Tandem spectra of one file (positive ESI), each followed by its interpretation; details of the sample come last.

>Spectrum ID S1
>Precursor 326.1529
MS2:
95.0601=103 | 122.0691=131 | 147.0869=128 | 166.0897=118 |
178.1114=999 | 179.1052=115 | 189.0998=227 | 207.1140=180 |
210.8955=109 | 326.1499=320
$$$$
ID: Small ions: 95.0601 C5H7N2+. Retention 2.1 min.

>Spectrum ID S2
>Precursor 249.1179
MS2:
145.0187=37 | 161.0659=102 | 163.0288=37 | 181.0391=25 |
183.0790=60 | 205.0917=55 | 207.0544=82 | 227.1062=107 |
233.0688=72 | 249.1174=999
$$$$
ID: No confident match or formula. Retention 2.6 min.

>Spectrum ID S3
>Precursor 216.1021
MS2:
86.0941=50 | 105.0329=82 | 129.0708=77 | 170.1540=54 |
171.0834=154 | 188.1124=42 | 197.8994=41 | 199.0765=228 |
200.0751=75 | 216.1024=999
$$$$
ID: Ion C13H14NO2+, likely [M+H]+ of C13H13NO2; structure open. Retention 3.1 min.

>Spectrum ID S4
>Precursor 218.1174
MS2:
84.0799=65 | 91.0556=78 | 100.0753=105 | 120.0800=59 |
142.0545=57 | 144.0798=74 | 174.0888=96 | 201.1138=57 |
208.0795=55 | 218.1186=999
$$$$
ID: Composition C13H16NO2+; not identified further. Retention 3.3 min.

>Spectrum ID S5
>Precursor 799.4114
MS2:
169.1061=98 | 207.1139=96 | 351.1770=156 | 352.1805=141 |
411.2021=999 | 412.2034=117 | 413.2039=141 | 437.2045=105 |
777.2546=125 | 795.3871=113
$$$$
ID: Ion formula probably C38H64NaO16+. This ion alone may not settle the call. Retention 5.2 min.
Assigned peaks: 351.1770 C17H28NaO6+; 411.2021 C21H31O8+

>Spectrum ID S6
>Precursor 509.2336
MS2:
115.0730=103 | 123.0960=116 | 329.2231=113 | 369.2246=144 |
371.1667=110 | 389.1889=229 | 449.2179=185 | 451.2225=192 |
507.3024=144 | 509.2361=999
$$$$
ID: Ion formula probably C24H38NaO10+. A better scan would help confirm this. Retention 5.2 min.

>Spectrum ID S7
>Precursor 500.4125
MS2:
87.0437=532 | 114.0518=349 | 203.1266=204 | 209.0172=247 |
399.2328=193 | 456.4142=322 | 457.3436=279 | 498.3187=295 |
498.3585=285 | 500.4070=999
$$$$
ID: Small ions: 87.0437 C4H7O2+. Retention 9.6 min.

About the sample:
Organism: Homo sapiens
MS platform: maXis
Preparation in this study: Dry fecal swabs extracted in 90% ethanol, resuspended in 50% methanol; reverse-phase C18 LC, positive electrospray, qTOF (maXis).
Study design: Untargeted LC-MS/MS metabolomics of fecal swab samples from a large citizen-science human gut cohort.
Clinical group: unhealthy (not otherwise specified)
Extract: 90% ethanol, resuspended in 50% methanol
Material: feces
Study: AmericanGut3K dataset
